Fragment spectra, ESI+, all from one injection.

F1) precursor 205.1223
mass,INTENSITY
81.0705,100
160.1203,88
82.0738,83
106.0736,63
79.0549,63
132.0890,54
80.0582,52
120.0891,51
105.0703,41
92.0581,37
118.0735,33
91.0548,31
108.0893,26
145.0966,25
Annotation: Tentative composition C13H17O2+. Some main peaks are unassigned, so the spectrum may be mixed. RT = 11.6 min

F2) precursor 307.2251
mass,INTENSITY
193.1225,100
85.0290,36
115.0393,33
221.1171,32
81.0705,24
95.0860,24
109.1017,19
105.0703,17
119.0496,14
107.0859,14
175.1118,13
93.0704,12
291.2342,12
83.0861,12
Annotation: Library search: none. Formula: undetermined. Small ions: 115.0393 C5H7O3+, 109.1017 C8H13+, 107.0859 C8H11+, 105.0703 C8H9+, 95.0860 C7H11+, 93.0704 C7H9+, 85.0290 C4H5O2+, 83.0861 C6H11+, 81.0705 C6H9+. RT = 12.0 min

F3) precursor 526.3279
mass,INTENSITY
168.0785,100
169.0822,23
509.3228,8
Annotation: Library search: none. Candidate ion formulas, none certain: C30H44N3O5+, score 0.17. RT = 11.6 min

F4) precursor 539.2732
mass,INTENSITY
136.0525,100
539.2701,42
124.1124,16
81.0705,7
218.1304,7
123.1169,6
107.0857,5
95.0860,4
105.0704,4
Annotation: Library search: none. Formula: undetermined. Small ions: 124.1124 C8H14N+, 123.1169 C9H15+, 81.0705 C6H9+. RT = 12.0 min

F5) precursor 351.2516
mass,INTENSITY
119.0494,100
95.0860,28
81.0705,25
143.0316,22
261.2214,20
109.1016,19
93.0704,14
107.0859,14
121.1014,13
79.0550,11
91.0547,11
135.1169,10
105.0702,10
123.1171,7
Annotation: Tentative composition C21H35O4+. A better scan would help confirm this. Estimated probability 0.75. RT = 11.9 min.
Peak assignments: 79.0550 C6H7+ | 81.0705 C6H9+ | 91.0547 C7H7+ | 93.0704 C7H9+ | 95.0860 C7H11+ | 105.0702 C8H9+ | 107.0859 C8H11+ | 109.1016 C8H13+ | 119.0494 C8H7O+ | 121.1014 C9H13+ | 123.1171 C9H15+ | 135.1169 C10H15+ | 261.2214 C18H29O+ (C3H6O3 lost)

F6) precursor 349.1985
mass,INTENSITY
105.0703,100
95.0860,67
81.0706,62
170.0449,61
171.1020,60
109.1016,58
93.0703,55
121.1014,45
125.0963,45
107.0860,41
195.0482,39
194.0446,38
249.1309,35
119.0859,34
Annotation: Tentative composition C18H30NaO5+. This spectrum alone may not be enough to confirm it. Estimated probability 0.57. RT = 11.7 min.
Peak assignments: 81.0706 C6H9+ | 93.0703 C7H9+ | 95.0860 C7H11+ | 105.0703 C8H9+ | 107.0860 C8H11+ | 109.1016 C8H13+ | 119.0859 C9H11+ | 121.1014 C9H13+ | 125.0963 C8H13O+ | 171.1020 C9H15O3+

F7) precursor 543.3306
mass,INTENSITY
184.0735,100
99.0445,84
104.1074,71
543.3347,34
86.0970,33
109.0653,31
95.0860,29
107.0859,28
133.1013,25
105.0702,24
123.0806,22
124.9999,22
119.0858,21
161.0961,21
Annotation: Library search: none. Candidate ion formulas, none certain: C24H51N2O9S+, score 0.09. Small ions: 161.0961 C11H13O+, 133.1013 C10H13+, 123.0806 C8H11O+, 119.0858 C9H11+, 109.0653 C7H9O+, 107.0859 C8H11+, 105.0702 C8H9+, 104.1074 C5H14NO+, 99.0445 C5H7O2+, 95.0860 C7H11+, 86.0970 C5H12N+. Commonly read as 104.1074 (choline), though other structures fit. RT = 11.8 min

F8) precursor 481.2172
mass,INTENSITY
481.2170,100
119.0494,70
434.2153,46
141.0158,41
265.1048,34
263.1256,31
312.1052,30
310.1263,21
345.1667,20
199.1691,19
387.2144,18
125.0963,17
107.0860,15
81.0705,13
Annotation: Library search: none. Formula: undetermined. Small ions: 125.0963 C8H13O+, 107.0860 C8H11+, 81.0705 C6H9+. RT = 11.8 min

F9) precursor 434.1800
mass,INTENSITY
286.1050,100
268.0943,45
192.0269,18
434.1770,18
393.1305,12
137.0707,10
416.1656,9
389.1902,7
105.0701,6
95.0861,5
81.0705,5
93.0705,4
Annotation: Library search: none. Candidate ion formulas, none certain: C21H25N5NaO4+, score 0.35. Small ions: 137.0707 C7H9N2O+, 105.0701 C8H9+, 95.0861 C7H11+, 81.0705 C6H9+. RT = 11.7 min

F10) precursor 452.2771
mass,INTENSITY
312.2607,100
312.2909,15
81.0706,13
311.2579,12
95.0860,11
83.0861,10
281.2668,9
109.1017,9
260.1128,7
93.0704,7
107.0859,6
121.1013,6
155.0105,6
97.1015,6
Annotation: Tentative composition C21H43NO7P+. RT = 11.7 min

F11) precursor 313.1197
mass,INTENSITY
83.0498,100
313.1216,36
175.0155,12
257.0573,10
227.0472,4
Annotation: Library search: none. Candidate ion formulas, none certain: C15H22O5P+, score 0.55; C20H18NaO2+, score 0.09. The first would be C15H21O5P as [M+H]+. If C15H22O5P+: fragments: 257.0573 C11H14O5P+, 227.0472 C10H12O4P+, 175.0155 C6H8O4P+, 83.0498 C5H7O+. RT = 11.8 min

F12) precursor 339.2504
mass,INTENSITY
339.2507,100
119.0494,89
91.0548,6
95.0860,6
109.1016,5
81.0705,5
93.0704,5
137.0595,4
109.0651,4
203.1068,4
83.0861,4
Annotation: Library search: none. Candidate ion formulas, none certain: C18H36NaO4+, score 0.21. Small ions: 109.1016 C8H13+, 95.0860 C7H11+, 93.0704 C7H9+, 91.0548 C7H7+, 81.0705 C6H9+. RT = 11.9 min

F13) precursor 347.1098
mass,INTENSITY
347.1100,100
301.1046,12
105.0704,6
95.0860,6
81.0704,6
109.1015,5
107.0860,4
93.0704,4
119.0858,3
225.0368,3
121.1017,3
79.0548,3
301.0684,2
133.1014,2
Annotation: Ion C16H20NaO7+, likely [M+Na]+ of C16H20O7; structure open. Estimated probability 0.76. RT = 11.8 min.
Peak assignments: 79.0548 C6H7+ | 81.0704 C6H9+ | 93.0704 C7H9+ | 95.0860 C7H11+ | 105.0704 C8H9+ | 107.0860 C8H11+ | 109.1015 C8H13+ | 119.0858 C9H11+ | 121.1017 C9H13+ | 133.1014 C10H13+ | 225.0368 C8H10NaO6+ | 301.0684 C14H14NaO6+ (C2H6O lost) | 301.1046 C15H18NaO5+ (CH2O2 lost) | 347.1100 C16H20NaO7+ precursor

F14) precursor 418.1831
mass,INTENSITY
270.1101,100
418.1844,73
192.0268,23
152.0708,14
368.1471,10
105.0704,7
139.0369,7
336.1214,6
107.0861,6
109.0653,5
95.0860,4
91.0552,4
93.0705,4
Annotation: Ion C20H29NNaO7+, likely [M+Na]+ of C20H29NO7; structure open. Estimated probability 0.82. RT = 12.0 min.
Peak assignments: 91.0552 C7H7+ | 93.0705 C7H9+ | 95.0860 C7H11+ | 105.0704 C8H9+ | 107.0861 C8H11+ | 109.0653 C7H9O+ | 139.0369 C5H8NaO3+ | 152.0708 C8H10NO2+ | 192.0268 C7H7NNaO4+ | 270.1101 C14H17NNaO3+ | 418.1844 C20H29NNaO7+ precursor

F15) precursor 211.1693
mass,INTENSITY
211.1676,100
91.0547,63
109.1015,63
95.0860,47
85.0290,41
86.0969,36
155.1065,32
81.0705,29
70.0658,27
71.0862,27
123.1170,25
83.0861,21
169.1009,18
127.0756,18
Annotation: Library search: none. Formula: undetermined. Losses from the precursor: C4H8 to 155.1065. Small ions: 155.1065 C9H15O2+, 127.0756 C7H11O2+, 123.1170 C9H15+, 109.1015 C8H13+, 95.0860 C7H11+, 85.0290 C4H5O2+, 83.0861 C6H11+, 81.0705 C6H9+, 71.0862 C5H11+. RT = 12.0 min

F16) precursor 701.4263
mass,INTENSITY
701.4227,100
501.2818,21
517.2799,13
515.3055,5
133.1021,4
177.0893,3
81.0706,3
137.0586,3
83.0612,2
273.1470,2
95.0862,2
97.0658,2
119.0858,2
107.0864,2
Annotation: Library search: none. Formula: undetermined. Small ions: 119.0858 C9H11+, 95.0862 C7H11+. RT = 12.1 min

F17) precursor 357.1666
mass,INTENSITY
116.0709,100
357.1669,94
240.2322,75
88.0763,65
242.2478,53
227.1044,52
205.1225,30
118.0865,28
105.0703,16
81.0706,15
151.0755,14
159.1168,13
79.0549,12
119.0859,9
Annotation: Tentative composition C19H26NaO5+. A better scan would help confirm this. Some main peaks are unassigned, so the spectrum may be mixed. RT = 12.0 min

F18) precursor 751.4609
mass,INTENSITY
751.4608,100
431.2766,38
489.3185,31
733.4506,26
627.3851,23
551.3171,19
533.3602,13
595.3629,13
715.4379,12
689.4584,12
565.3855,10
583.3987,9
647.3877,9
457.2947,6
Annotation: Tentative composition C39H68NaO12+. Estimated probability 0.65. RT = 11.8 min.
Possible structures for C39H68O12 [M+Na]+ (probability): CCC1(C2OC(C3OC(CO)(OCCOC)C(C)CC3C)CC2C)CCC(C2(C)CCC3(CC(O)C(C)C(C(C)C(OC)C(C)C(=O)O)O3)O2)O1 (0.10) | something else (0.90)
Peak assignments: 431.2766 C24H40NaO5+ | 457.2947 C26H42NaO5+ | 489.3185 C27H46NaO6+ | 583.3987 C34H56NaO6+ | 595.3629 C36H51O7+ | 733.4506 C39H66NaO11+ (H2O lost) | 751.4608 C39H68NaO12+ precursor

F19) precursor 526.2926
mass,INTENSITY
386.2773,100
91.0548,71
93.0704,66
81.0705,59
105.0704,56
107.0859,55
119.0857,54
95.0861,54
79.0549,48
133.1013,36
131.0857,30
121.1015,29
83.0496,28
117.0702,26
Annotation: Tentative composition C27H45NO7P+. Estimated probability 0.83. RT = 11.9 min.
Peak assignments: 79.0549 C6H7+ | 81.0705 C6H9+ | 83.0496 C5H7O+ | 91.0548 C7H7+ | 93.0704 C7H9+ | 95.0861 C7H11+ | 105.0704 C8H9+ | 107.0859 C8H11+ | 117.0702 C9H9+ | 119.0857 C9H11+ | 121.1015 C9H13+ | 131.0857 C10H11+ | 133.1013 C10H13+

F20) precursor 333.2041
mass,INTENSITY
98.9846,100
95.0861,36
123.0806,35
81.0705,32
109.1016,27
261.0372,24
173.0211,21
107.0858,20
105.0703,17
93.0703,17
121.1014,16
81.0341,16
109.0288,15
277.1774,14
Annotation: Tentative composition C18H30NaO4+. This spectrum alone may not be enough to confirm it. Estimated probability 0.56. RT = 11.9 min.
Peak assignments: 81.0341 C5H5O+ | 81.0705 C6H9+ | 93.0703 C7H9+ | 95.0861 C7H11+ | 105.0703 C8H9+ | 107.0858 C8H11+ | 109.0288 C6H5O2+ | 109.1016 C8H13+ | 121.1014 C9H13+ | 123.0806 C8H11O+ | 277.1774 C15H26NaO3+ (C3H4O lost)

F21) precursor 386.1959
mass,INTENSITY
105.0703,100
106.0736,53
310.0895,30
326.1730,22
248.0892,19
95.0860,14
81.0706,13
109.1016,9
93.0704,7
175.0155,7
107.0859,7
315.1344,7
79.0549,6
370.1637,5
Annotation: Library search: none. Formula: undetermined. Small ions: 109.1016 C8H13+, 107.0859 C8H11+, 105.0703 C8H9+, 95.0860 C7H11+, 93.0704 C7H9+, 79.0549 C6H7+. RT = 11.8 min

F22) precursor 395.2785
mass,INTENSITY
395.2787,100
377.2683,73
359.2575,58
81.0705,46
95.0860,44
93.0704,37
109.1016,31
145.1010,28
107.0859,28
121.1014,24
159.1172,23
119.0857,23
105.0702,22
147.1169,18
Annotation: Tentative composition C23H39O5+. Estimated probability 0.64. RT = 11.9 min.
Peak assignments: 81.0705 C6H9+ | 93.0704 C7H9+ | 95.0860 C7H11+ | 105.0702 C8H9+ | 107.0859 C8H11+ | 109.1016 C8H13+ | 119.0857 C9H11+ | 121.1014 C9H13+ | 145.1010 C11H13+ | 147.1169 C11H15+ | 159.1172 C12H15+ | 377.2683 C23H37O4+ (H2O lost) | 395.2787 C23H39O5+ precursor

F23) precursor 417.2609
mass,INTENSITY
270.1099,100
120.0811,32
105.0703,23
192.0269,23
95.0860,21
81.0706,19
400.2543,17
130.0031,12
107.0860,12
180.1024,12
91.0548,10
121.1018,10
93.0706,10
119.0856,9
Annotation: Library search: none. Formula: undetermined. Small ions: 121.1018 C9H13+, 120.0811 C8H10N+, 119.0856 C9H11+, 107.0860 C8H11+, 105.0703 C8H9+, 95.0860 C7H11+, 93.0706 C7H9+, 91.0548 C7H7+, 81.0706 C6H9+. Commonly read as 120.0811 (phenylalanine immonium), though other structures fit. RT = 11.9 min

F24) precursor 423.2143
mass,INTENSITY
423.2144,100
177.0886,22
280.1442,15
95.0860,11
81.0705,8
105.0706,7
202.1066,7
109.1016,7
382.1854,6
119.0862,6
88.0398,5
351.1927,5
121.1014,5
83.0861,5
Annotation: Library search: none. Formula: undetermined. Small ions: 121.1014 C9H13+, 119.0862 C9H11+, 109.1016 C8H13+, 105.0706 C8H9+, 95.0860 C7H11+, 88.0398 C3H6NO2+, 83.0861 C6H11+, 81.0705 C6H9+. RT = 11.9 min

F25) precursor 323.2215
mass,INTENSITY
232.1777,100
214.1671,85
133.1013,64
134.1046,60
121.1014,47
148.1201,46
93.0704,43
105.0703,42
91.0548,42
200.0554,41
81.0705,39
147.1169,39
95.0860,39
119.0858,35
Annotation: The ion is C19H31O4+. Some main peaks are unassigned, so the spectrum may be mixed. RT = 11.7 min

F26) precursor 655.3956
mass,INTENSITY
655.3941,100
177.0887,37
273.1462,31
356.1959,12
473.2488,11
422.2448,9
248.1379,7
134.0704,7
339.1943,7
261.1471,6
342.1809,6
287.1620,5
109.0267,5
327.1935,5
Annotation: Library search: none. Formula: undetermined. RT = 11.9 min

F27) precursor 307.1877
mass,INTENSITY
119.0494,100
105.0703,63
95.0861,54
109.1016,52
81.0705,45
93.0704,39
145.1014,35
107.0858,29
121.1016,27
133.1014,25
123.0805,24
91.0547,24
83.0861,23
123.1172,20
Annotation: Ion C16H28NaO4+, likely [M+Na]+ of C16H28O4; structure open. Estimated probability 0.80. RT = 11.6 min.
Peak assignments: 81.0705 C6H9+ | 83.0861 C6H11+ | 91.0547 C7H7+ | 93.0704 C7H9+ | 95.0861 C7H11+ | 105.0703 C8H9+ | 107.0858 C8H11+ | 109.1016 C8H13+ | 119.0494 C8H7O+ | 121.1016 C9H13+ | 123.0805 C8H11O+ | 123.1172 C9H15+ | 133.1014 C10H13+ | 145.1014 C11H13+

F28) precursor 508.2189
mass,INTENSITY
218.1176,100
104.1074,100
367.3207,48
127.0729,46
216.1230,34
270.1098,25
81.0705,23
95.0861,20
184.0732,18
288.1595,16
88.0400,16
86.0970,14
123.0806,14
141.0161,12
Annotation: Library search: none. Formula: undetermined. Small ions: 123.0806 C8H11O+, 104.1074 C5H14NO+, 95.0861 C7H11+, 88.0400 C3H6NO2+, 86.0970 C5H12N+, 81.0705 C6H9+. Commonly read as 104.1074 (choline), though other structures fit. RT = 11.9 min

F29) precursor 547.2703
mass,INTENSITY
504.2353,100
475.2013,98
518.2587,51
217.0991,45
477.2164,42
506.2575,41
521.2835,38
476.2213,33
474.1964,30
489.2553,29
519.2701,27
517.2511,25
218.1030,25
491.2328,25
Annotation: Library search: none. Formula: undetermined. RT = 12.1 min

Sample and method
Listed for the study as a whole: Fungi, Bacteria, Eukaryota
Preparation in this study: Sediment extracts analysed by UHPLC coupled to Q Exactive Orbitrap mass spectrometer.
Study design: Ocean sediments from the Arctic and the Gulf of Maine were profiled by untargeted metabolomics. The runs are single environmental samples with no treatment groups.
This injection: method: UHPLC Q Exactive Orbitrap; material: ocean sediment
Title: Ocean Sediments
